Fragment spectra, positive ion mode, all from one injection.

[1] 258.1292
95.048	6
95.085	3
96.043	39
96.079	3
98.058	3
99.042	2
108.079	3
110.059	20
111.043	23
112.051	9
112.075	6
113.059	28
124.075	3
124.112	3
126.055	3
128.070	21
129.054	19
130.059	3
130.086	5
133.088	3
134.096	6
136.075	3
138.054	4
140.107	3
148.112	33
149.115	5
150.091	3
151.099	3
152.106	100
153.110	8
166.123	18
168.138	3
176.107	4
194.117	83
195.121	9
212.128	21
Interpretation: Likely formula C12H19NO5 ([M+H]+, ion C12H20NO5+). It comes off at 323 s.
Peak assignments: 95.048 = C6H7O+; 96.043 = C5H6NO+; 110.059 = C6H8NO+; 111.043 = C6H7O2+; 112.075 = C6H10NO+; 113.059 = C6H9O2+; 128.070 = C6H10NO2+; 129.054 = C6H9O3+; 130.086 = C6H12NO2+; 134.096 = C9H12N+; 138.054 = C7H8NO2+; 148.112 = C10H14N+; 152.106 = C9H14NO+; 166.123 = C10H16NO+ loss of C2H4O4; 176.107 = C11H14NO+ loss of CH6O4; 194.117 = C11H16NO2+ loss of CH2O2 + H2O; 212.128 = C11H18NO3+ loss of CH2O2

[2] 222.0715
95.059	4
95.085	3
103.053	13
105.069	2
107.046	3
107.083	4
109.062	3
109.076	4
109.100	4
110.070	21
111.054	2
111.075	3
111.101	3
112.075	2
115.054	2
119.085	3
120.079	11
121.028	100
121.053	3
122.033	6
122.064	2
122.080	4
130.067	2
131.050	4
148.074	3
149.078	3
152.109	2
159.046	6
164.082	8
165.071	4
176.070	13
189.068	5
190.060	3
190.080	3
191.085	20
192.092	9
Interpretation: Likely formula C11H11NO4 ([M+H]+, ion C11H12NO4+). It comes off at 314 s.
Peak assignments: 103.053 = C8H7+; 107.083 = C8H11+; 120.079 = C8H10N+; 121.028 = C7H5O2+; 176.070 = C10H10NO2+ loss of CH2O2

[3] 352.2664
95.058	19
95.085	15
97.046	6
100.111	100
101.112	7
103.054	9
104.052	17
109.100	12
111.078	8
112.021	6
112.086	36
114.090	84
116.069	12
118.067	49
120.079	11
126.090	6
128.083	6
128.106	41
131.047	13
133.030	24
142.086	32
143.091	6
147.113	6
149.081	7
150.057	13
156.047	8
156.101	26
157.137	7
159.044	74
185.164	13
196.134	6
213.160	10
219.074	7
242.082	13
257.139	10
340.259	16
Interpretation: By mass alone: 116.069 C5H10NO2+, 100.111 C6H14N+. No confident formula. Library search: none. It comes off at 321 s.

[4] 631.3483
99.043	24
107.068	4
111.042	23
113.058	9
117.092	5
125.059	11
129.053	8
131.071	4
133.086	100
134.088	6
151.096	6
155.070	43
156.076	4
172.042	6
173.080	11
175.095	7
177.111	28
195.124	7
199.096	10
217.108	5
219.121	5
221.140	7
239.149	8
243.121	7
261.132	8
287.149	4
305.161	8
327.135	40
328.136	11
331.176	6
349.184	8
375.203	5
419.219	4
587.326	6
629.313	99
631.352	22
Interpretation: Tentative composition C28H55O15+. It comes off at 303 s.
Chance of each structure for C28H54O15 [M+H]+: O=C(CCCCC(=O)OCCOCCOCCOCCOCCOCCO)OCCOCCOCCOCCOCCO (in silico): 15%; none of these: 85%
Peak assignments: 99.043 = C5H7O2+; 111.042 = C6H7O2+; 113.058 = C6H9O2+; 117.092 = C6H13O2+; 125.059 = C7H9O2+; 129.053 = C6H9O3+; 131.071 = C6H11O3+; 133.086 = C6H13O3+; 151.096 = C6H15O4+; 155.070 = C8H11O3+; 173.080 = C8H13O4+; 175.095 = C8H15O4+; 177.111 = C8H17O4+; 195.124 = C8H19O5+; 199.096 = C10H15O4+; 217.108 = C10H17O5+; 219.121 = C10H19O5+; 239.149 = C10H23O6+; 243.121 = C12H19O5+; 261.132 = C12H21O6+; 287.149 = C14H23O6+; 305.161 = C14H25O7+; 327.135 = C23H19O2+; 331.176 = C16H27O7+; 349.184 = C16H29O8+; 587.326 = C26H51O14+ loss of C2H4O; 631.352 = C28H55O15+ precursor

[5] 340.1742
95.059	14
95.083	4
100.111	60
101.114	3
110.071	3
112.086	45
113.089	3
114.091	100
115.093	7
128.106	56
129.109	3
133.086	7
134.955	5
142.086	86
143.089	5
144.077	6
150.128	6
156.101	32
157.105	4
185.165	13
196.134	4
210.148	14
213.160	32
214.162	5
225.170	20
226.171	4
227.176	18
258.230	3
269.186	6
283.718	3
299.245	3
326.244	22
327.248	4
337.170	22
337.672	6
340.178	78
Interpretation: By mass alone: 150.128 C10H16N+, 100.111 C6H14N+. No confident formula. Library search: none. It comes off at 312 s.

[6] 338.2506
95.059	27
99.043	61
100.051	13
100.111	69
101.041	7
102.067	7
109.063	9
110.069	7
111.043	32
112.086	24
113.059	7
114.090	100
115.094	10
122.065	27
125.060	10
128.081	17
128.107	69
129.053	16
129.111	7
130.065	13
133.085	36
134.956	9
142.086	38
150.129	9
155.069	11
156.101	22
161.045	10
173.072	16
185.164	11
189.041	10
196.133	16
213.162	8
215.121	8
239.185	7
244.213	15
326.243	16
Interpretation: By mass alone: 100.111 C6H14N+. Formula candidates: C16H36NO6+, score 0.25. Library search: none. It comes off at 307 s.

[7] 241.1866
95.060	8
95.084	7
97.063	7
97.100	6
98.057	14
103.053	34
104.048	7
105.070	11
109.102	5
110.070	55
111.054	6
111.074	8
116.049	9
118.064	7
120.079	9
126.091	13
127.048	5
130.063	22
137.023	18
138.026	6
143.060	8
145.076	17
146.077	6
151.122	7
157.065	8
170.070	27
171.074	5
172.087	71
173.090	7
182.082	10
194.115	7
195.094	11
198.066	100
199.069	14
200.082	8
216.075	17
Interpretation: No confident formula. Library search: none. It comes off at 315 s.

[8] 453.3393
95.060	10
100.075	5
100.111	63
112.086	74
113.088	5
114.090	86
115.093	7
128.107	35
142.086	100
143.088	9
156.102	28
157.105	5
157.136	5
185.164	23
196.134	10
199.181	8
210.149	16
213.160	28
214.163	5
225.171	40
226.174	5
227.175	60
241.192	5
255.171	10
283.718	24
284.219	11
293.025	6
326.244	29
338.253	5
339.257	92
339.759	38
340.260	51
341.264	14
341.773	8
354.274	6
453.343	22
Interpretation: Tentative composition C23H49O8+. May be an in-source fragment. Some main peaks are unassigned, so the spectrum may be mixed. It comes off at 319 s.

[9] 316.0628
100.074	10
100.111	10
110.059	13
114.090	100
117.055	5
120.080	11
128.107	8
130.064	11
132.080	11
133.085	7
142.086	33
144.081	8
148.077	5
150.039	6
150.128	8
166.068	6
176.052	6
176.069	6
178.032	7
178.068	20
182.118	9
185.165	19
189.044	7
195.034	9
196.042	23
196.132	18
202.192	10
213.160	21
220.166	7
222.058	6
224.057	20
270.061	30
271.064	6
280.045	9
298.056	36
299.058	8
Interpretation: Formula candidates: C12H14NO9+, score 0.86. If C12H14NO9+: main product ions: 298.056 C12H12NO8+, 280.045 C12H10NO7+, 270.061 C11H12NO7+, 224.057 C10H10NO5+, 196.042 C5H10NO7+, 178.032 C5H8NO6+, 176.069 C10H10NO2+, 150.039 C4H8NO5+, 132.080 C9H10N+, 130.064 C9H8N+, 120.080 C8H10N+, 117.055 C5H9O3+, 110.059 C6H8NO+, 100.074 C5H10NO+. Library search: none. It comes off at 304 s.

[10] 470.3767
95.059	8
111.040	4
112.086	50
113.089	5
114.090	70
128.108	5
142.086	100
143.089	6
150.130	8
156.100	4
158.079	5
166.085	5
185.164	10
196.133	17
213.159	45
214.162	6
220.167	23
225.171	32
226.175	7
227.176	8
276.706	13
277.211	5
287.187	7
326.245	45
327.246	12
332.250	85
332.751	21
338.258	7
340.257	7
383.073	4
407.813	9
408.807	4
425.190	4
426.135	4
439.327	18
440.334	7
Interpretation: Formula candidates: C27H52NO5+, score 0.10. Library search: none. It comes off at 305 s.

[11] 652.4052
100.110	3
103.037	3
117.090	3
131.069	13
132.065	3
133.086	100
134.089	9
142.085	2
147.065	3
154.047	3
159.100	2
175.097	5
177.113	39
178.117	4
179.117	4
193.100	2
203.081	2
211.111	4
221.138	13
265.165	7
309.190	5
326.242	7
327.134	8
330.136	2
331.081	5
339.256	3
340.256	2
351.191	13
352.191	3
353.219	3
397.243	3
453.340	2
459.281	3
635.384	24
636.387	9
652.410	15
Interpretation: [M+NH4]+ of C28H58O15; best candidate, uncertain: HO-PEG14-OH, OCCOCCOCCOCCOCCOCCOCCOCCOCCOCCOCCOCCOCCOCCO. Likely class: Organooxygen compounds. It comes off at 313 s.
Chance of each structure for C28H58O15 [M+NH4]+: HO-PEG14-OH, OCCOCCOCCOCCOCCOCCOCCOCCOCCOCCOCCOCCOCCOCCO: 50%; none of these: 50%
Peak assignments: 131.069 = C6H11O3+; 133.086 = C6H13O3+; 175.097 = C8H15O4+; 177.113 = C8H17O4+; 211.111 = C15H15O+; 221.138 = C10H21O5+; 265.165 = C12H25O6+; 309.190 = C14H29O7+; 351.191 = C23H27O3+; 635.384 = C28H59O15+ loss of NH3; 652.410 = C28H62NO15+ precursor

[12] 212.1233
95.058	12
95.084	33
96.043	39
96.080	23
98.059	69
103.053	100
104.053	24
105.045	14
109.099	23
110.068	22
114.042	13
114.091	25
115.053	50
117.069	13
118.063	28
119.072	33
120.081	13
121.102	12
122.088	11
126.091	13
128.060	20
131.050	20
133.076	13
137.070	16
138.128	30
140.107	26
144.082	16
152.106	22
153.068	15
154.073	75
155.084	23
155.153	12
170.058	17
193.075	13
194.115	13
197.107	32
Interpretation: By mass alone: 138.128 C9H16N+, 121.102 C9H13+. No confident formula. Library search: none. It comes off at 324 s.

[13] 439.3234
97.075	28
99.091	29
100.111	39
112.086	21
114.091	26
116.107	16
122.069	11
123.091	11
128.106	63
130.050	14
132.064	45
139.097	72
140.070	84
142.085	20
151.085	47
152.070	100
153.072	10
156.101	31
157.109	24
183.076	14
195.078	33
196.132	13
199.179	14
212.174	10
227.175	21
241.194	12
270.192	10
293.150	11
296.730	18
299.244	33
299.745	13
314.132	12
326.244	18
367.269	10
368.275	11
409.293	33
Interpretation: By mass alone: 132.064 C5H10NO3+, 100.111 C6H14N+, 99.091 C5H11N2+. No confident formula. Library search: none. It comes off at 309 s.

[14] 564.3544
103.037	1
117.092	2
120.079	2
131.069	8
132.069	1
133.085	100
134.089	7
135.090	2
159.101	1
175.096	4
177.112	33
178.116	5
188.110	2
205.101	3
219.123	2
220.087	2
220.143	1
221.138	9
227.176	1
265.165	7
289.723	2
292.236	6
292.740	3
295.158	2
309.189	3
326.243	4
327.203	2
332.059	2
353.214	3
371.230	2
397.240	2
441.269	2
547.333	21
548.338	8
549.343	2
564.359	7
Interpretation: [M+NH4]+ of C24H50O13, probably dodecaethylene glycol, OCCOCCOCCOCCOCCOCCOCCOCCOCCOCCOCCOCCO. Likely class: Organooxygen compounds. It comes off at 298 s.
Chance of each structure for C24H50O13 [M+NH4]+: dodecaethylene glycol, OCCOCCOCCOCCOCCOCCOCCOCCOCCOCCOCCOCCO: 87%; none of these: 13%
Peak assignments: 131.069 = C6H11O3+; 133.085 = C6H13O3+ from *CCOCCOCCO; 175.096 = C8H15O4+; 177.112 = C8H17O4+ from *CCOCCOCCOCCO; 221.138 = C10H21O5+ from *CCOCCOCCOCCOCCO; 265.165 = C12H25O6+ from *CCOCCOCCOCCOCCOCCO; 547.333 = C24H51O13+ loss of NH3; 564.359 = C24H54NO13+ precursor

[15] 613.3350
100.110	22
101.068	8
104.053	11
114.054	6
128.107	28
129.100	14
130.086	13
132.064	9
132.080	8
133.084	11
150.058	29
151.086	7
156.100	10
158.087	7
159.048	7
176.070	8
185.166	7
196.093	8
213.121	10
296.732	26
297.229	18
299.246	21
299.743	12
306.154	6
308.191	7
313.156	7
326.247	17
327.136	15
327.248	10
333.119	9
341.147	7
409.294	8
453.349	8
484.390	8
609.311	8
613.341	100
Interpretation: Tentative composition C26H54NaO14+. This ion alone may not settle the call. Some main peaks are unassigned, so the spectrum may be mixed. It comes off at 310 s.

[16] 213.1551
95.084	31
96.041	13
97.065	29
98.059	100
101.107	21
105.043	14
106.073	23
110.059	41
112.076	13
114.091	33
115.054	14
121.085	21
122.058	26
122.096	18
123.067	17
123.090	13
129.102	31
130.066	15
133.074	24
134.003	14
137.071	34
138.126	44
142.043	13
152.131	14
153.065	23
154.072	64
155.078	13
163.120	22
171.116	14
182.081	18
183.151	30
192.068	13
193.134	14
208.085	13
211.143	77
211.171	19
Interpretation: By mass alone: 101.107 C5H13N2+. No confident formula. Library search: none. It comes off at 309 s.

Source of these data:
Organism: Photorhabdus or Xenorhabdus
MS platform: impact
Preparation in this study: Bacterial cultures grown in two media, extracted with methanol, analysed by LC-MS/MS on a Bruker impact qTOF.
Sample: material: bacterial culture extract; method: Bruker impact qTOF LC-MS/MS; extract: methanol
Dataset: PhotoXeno Thai screen
